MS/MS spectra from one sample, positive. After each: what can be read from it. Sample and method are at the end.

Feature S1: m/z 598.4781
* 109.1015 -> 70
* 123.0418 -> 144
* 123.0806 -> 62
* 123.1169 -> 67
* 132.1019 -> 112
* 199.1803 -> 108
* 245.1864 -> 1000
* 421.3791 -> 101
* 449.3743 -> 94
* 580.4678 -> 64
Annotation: Tentative composition C33H64N3O6+. Class: Carboxylic acids and derivatives. Confidence 0.87. RT = 510 s.
Assigned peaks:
  109.1015: C8H13+
  123.0418: C5H5N3O+•
  123.0806: C8H11O+
  123.1169: C9H15+
  132.1019: C6H14NO2+
  199.1803: C11H23N2O+
  245.1864: C12H25N2O3+
  421.3791: C26H49N2O2+
  449.3743: C27H49N2O3+
  580.4678: C33H62N3O5+ (loss of H2O)

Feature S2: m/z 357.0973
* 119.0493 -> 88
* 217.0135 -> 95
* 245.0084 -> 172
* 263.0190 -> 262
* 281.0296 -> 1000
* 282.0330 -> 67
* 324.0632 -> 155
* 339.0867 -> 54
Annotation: Likely formula C19H16O7 ([M+H]+, ion C19H17O7+). Much of the strong signal is not assigned to this ion. RT = 416 s

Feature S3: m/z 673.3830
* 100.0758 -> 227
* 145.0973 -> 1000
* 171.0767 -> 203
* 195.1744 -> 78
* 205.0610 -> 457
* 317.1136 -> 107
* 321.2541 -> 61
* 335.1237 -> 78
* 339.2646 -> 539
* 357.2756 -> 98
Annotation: Low-mass fragments fit 145.0973 C6H13N2O2+, 100.0758 C5H10NO+. RT = 452 s

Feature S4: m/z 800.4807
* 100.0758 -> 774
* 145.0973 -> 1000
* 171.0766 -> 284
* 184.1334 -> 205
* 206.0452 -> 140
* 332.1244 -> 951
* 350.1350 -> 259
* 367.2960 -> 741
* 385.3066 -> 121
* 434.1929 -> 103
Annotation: Likely formula C42H65N5O10 ([M+H]+, ion C42H66N5O10+). Confidence 0.72. RT = 491 s.
Chance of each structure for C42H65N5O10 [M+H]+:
  CCCCCCCCCCCCCCCC(OC(=O)C(CCCCN(O)C=O)NC(=O)c1coc(-c2ccccc2O)n1)C(C)C(=O)NC1CCCCN(O)C1=O 0.21
  other 0.79
Assigned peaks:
  100.0758: C5H10NO+
  145.0973: C6H13N2O2+
  171.0766: C7H11N2O3+
  184.1334: C10H18NO2+
  332.1244: C16H18N3O5+
  350.1350: C16H20N3O6+
  367.2960: C21H39N2O3+
  385.3066: C21H41N2O4+
  434.1929: C21H28N3O7+

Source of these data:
Species: Streptomyces sp.
Instrument: Q Exactive
Study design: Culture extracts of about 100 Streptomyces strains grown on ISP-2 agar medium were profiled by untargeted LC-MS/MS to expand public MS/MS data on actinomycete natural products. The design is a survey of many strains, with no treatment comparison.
Material: culture extract
Medium: ISP-2 agar
Time: 14 days
Extract: methanol
Method: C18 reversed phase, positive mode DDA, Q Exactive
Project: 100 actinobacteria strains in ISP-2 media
